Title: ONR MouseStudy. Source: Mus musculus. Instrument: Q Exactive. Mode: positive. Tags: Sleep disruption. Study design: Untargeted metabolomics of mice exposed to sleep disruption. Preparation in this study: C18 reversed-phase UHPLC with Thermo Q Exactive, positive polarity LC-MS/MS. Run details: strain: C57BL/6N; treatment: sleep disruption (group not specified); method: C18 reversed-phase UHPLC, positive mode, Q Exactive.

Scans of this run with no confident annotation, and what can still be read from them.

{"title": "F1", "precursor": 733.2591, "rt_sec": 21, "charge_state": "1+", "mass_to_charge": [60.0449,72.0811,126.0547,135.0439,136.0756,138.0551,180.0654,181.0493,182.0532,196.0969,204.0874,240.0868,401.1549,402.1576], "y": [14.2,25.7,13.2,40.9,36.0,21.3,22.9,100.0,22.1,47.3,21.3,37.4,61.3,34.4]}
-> Low-mass fragments fit 72.0811 C4H10N+, 60.0449 C2H6NO+.

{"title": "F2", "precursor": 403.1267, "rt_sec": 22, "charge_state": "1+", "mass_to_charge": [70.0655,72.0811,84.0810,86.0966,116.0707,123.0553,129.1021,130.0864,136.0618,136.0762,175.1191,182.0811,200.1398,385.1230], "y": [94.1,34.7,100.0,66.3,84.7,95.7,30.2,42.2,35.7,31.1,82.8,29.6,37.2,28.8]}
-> Low-mass fragments fit 136.0762 C8H10NO+, 116.0707 C5H10NO2+, 86.0966 C5H12N+, 84.0810 C5H10N+, 72.0811 C4H10N+, 70.0655 C4H8N+.

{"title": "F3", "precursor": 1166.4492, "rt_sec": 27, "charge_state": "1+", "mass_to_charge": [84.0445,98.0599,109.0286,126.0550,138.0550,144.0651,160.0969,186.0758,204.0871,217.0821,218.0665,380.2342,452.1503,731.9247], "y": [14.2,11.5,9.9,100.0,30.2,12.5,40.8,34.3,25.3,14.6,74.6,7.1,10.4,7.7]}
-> Low-mass fragments fit 144.0651 C6H10NO3+, 84.0445 C4H6NO+.

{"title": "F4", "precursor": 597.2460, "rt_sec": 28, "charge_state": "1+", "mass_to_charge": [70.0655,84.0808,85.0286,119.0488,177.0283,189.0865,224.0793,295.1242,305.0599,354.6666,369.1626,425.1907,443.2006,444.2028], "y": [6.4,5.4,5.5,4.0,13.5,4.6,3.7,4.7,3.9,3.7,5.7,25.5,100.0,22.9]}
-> Low-mass fragments fit 85.0286 C4H5O2+, 84.0808 C5H10N+, 70.0655 C4H8N+.

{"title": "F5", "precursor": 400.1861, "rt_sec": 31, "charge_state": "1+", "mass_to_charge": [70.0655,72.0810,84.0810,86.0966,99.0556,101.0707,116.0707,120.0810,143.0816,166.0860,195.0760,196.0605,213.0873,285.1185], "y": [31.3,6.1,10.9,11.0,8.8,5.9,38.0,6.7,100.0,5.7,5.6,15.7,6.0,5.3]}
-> Ranked ion formulas (unconfirmed): C21H26N3O5+, score 0.84. Top candidate: [M+H]+ of C21H25N3O5. Under C21H26N3O5+: peaks explained: 213.0873 C9H13N2O4+, 196.0605 C9H10NO4+, 195.0760 C9H11N2O3+, 166.0860 C9H12NO2+, 143.0816 C6H11N2O2+, 120.0810 C8H10N+, 116.0707 C5H10NO2+, 101.0707 C4H9N2O+, 99.0556 C4H7N2O+, 86.0966 C5H12N+, 84.0810 C5H10N+, 72.0810 C4H10N+, 70.0655 C4H8N+.

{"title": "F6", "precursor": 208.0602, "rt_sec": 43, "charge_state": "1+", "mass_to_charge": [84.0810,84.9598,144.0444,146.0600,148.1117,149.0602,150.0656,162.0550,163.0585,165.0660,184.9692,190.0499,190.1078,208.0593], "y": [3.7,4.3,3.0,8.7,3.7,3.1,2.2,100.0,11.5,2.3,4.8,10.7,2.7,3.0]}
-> Ion C10H10NO4+, likely [M+H]+ of C10H9NO4; structure open. Confidence 0.89.
Peak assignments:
  146.0600 C9H8NO+ loss of CH2O3
  162.0550 C9H8NO2+ loss of CH2O2
  190.0499 C10H8NO3+ loss of H2O
  208.0593 precursor

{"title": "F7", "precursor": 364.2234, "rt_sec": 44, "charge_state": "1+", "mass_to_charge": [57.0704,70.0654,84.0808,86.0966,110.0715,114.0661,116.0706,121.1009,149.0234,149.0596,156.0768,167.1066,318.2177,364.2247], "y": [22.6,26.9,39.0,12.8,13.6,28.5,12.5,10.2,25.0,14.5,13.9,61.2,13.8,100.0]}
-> Tentative composition C19H30N3O4+. A better scan would help confirm this. Confidence 0.75.
Peak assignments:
  57.0704 C4H9+
  70.0654 C4H8N+
  84.0808 C5H10N+
  86.0966 C5H12N+
  110.0715 C5H8N3+
  114.0661 C4H8N3O+
  116.0706 C5H10NO2+
  149.0234 C8H5O3+
  149.0596 C9H9O2+
  156.0768 C6H10N3O2+
  167.1066 C10H15O2+ loss of C9H15N3O2
  318.2177 C18H28N3O2+ loss of CH2O2
  364.2247 precursor

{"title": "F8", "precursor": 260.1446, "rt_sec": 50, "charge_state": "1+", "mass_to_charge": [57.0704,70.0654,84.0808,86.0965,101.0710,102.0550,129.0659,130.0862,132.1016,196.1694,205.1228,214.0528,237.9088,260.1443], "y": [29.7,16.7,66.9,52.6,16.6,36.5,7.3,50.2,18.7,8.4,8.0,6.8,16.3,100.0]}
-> Low-mass fragments fit 129.0659 C5H9N2O2+, 102.0550 C4H8NO2+, 101.0710 C4H9N2O+, 86.0965 C5H12N+, 84.0808 C5H10N+, 70.0654 C4H8N+, 57.0704 C4H9+.

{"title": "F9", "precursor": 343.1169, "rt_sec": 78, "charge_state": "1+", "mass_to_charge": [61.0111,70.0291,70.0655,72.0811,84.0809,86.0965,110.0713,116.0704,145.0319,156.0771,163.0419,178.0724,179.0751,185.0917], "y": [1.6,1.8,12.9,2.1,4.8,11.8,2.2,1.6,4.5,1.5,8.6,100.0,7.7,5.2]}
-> Low-mass fragments fit 86.0965 C5H12N+, 70.0655 C4H8N+.

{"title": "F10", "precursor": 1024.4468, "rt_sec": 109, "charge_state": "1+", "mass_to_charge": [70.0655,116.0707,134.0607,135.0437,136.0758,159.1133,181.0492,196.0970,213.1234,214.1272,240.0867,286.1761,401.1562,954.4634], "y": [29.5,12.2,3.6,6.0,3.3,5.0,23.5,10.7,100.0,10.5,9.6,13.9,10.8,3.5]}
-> Low-mass fragments fit 116.0707 C5H10NO2+, 70.0655 C4H8N+.

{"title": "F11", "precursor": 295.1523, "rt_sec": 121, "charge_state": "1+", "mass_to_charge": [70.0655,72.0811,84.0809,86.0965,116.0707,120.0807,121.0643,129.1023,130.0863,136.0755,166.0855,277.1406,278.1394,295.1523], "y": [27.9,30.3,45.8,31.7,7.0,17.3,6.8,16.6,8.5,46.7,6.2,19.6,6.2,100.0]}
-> Low-mass fragments fit 120.0807 C8H10N+, 116.0707 C5H10NO2+, 86.0965 C5H12N+, 84.0809 C5H10N+, 72.0811 C4H10N+, 70.0655 C4H8N+.

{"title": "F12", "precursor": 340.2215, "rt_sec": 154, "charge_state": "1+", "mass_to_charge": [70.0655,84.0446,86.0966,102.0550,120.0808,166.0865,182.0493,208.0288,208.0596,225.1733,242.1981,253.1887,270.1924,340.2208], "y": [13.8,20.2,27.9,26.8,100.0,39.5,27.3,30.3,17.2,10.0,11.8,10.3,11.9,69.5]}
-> Low-mass fragments fit 120.0808 C8H10N+, 102.0550 C4H8NO2+, 86.0966 C5H12N+, 84.0446 C4H6NO+, 70.0655 C4H8N+.

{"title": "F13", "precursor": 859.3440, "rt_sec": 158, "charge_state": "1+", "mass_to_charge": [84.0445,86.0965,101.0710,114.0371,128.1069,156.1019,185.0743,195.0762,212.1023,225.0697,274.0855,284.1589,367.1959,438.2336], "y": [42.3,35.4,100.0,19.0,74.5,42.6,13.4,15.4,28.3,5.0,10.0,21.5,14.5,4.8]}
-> Low-mass fragments fit 101.0710 C4H9N2O+, 86.0965 C5H12N+, 84.0445 C4H6NO+.

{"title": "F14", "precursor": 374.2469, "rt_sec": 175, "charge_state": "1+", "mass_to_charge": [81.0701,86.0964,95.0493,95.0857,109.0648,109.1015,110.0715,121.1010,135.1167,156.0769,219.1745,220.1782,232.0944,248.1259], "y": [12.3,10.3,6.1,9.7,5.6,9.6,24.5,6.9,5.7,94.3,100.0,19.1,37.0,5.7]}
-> Low-mass fragments fit 135.1167 C10H15+, 109.1015 C8H13+, 95.0857 C7H11+, 86.0964 C5H12N+, 81.0701 C6H9+.

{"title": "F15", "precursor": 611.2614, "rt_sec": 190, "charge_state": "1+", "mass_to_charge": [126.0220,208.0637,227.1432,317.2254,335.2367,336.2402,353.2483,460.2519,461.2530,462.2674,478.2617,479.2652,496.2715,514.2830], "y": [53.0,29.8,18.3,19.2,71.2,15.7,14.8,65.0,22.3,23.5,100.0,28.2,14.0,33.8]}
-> Ion C26H47N2O10S2+, likely [M+NH4]+ of C26H43NO10S2; structure open. Confidence 0.83.
Peak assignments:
  126.0220 C2H8NO3S+
  208.0637 C7H14NO4S+
  227.1432 C16H19O+
  460.2519 C22H38NO9+ loss of C4H9NOS2
  462.2674 C22H40NO9+ loss of C4H7NOS2
  514.2830 C26H44NO7S+ loss of H3NO3S

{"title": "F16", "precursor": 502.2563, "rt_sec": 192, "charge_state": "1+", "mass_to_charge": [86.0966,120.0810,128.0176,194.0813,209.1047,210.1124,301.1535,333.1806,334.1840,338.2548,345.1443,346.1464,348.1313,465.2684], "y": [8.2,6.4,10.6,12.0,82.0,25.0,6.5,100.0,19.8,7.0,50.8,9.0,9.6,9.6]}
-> Low-mass fragments fit 120.0810 C8H10N+, 86.0966 C5H12N+.

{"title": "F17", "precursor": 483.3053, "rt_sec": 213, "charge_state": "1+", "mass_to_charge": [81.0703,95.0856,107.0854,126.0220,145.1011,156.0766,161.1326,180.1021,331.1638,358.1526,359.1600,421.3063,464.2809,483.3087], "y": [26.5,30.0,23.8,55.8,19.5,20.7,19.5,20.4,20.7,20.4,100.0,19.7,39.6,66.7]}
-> Tentative composition C23H48O8P+. This spectrum alone may not be enough to confirm it. Confidence 0.53.
Peak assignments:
  81.0703 C6H9+
  95.0856 C7H11+
  107.0854 C8H11+
  145.1011 C11H13+
  161.1326 C12H17+
  421.3063 C22H46O5P+ loss of CH2O3
  483.3087 precursor

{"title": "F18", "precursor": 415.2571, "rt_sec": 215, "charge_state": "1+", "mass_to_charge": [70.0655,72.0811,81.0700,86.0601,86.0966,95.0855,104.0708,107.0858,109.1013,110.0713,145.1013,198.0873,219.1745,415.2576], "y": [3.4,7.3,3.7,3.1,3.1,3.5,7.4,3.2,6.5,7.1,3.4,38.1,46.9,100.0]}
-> Tentative composition C22H36N2NaO4+. Another ion of the same compound would help confirm this. Confidence 0.59.
Peak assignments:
  70.0655 C4H8N+
  72.0811 C4H10N+
  81.0700 C6H9+
  86.0601 C4H8NO+
  86.0966 C5H12N+
  95.0855 C7H11+
  104.0708 C4H10NO2+
  107.0858 C8H11+
  109.1013 C8H13+
  145.1013 C11H13+
  219.1745 C15H23O+ loss of C7H13N2NaO3
  415.2576 precursor

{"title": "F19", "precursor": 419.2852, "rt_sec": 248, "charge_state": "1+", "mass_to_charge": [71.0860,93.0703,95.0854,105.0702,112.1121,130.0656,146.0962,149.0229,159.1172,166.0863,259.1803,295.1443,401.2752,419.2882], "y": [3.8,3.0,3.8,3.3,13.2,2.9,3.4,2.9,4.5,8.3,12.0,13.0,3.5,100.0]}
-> Precursor loses H2O to 401.2752. Low-mass fragments fit 159.1172 C12H15+, 146.0962 C10H12N+, 130.0656 C9H8N+, 112.1121 C7H14N+, 105.0702 C8H9+, 95.0854 C7H11+, 93.0703 C7H9+, 71.0860 C5H11+.

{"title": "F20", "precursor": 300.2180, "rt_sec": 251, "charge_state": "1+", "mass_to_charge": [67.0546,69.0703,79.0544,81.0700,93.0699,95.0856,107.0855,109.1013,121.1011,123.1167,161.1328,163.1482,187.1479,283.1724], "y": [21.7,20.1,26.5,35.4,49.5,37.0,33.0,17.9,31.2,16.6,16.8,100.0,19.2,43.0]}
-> Ion C16H30NO4+, likely [M+NH4]+ of C16H26O4; structure open. A better scan would help confirm this. Confidence 0.72.
Peak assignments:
  67.0546 C5H7+
  69.0703 C5H9+
  79.0544 C6H7+
  81.0700 C6H9+
  93.0699 C7H9+
  95.0856 C7H11+
  107.0855 C8H11+ loss of C8H19NO4
  109.1013 C8H13+ loss of C8H17NO4
  123.1167 C9H15+ loss of C7H15NO4
  161.1328 C12H17+ loss of C4H13NO4
  163.1482 C12H19+ loss of C4H11NO4
  187.1479 C14H19+ loss of C2H11NO4

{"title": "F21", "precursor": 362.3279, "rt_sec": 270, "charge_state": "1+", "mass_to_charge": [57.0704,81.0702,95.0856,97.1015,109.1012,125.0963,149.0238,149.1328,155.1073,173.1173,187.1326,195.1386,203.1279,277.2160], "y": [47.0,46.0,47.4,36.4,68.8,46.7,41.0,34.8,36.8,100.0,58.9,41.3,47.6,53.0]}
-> Low-mass fragments fit 155.1073 C9H15O2+, 149.1328 C11H17+, 109.1012 C8H13+, 97.1015 C7H13+, 95.0856 C7H11+, 81.0702 C6H9+, 57.0704 C4H9+. Ranked ion formulas (unconfirmed): C20H44NO4+, score 0.33.

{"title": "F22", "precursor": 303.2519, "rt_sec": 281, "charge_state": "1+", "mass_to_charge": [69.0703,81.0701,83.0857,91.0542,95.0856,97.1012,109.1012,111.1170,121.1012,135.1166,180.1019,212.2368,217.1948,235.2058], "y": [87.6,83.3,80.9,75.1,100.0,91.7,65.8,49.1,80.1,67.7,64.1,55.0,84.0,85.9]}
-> Ion C17H35O4+, likely [M+H]+ of C17H34O4; structure open. A better scan would help confirm this. Confidence 0.85.
Candidates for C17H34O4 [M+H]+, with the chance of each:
  methyl 10,16-dihydroxyhexadecanoate, COC(=O)CCCCCCCCC(O)CCCCCCO, p=23%
  methyl 9,16-dihydroxyhexadecanoate, COC(=O)CCCCCCCC(O)CCCCCCCO, p=11%
  methyl 7,16-dihydroxyhexadecanoate, COC(=O)CCCCCC(O)CCCCCCCCCO, p=3%
  methyl 8,16-dihydroxyhexadecanoate, COC(=O)CCCCCCC(O)CCCCCCCCO, p=3%
  none of these, p=60%
Peak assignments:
  69.0703 C5H9+
  81.0701 C6H9+
  83.0857 C6H11+
  91.0542 C7H7+
  95.0856 C7H11+
  97.1012 C7H13+
  109.1012 C8H13+ loss of C9H22O4
  111.1170 C8H15+ loss of C9H20O4
  135.1166 C10H15+ loss of C7H20O4
  217.1948 C16H25+ loss of CH10O4
  235.2058 C16H27O+ loss of CH8O3

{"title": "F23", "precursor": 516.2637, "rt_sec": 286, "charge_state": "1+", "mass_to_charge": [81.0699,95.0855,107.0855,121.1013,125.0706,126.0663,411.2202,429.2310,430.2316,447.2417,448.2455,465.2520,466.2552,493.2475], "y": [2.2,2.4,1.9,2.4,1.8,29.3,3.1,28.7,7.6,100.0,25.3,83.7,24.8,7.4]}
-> Unknown.

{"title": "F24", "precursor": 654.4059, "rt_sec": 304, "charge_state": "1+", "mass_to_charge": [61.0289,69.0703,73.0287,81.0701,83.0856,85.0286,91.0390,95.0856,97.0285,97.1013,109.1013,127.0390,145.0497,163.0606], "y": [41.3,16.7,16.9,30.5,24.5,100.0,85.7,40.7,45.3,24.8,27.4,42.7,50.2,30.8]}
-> Tentative composition C31H60NO13+. Confidence 0.54.
Candidates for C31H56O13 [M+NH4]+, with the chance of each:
  COC(=O)CCCCCCCC=CCCCCCCC(C)OC1OC(CO)C(O)C(O)C1OC1OC(CO)C(O)C(O)C1O, p=11%
  none of these, p=89%
Peak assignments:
  61.0289 C2H5O2+
  69.0703 C5H9+
  73.0287 C3H5O2+
  81.0701 C6H9+
  83.0856 C6H11+
  85.0286 C4H5O2+
  91.0390 C3H7O3+
  95.0856 C7H11+
  97.0285 C5H5O2+
  97.1013 C7H13+
  109.1013 C8H13+
  127.0390 C6H7O3+
  145.0497 C6H9O4+
  163.0606 C6H11O5+
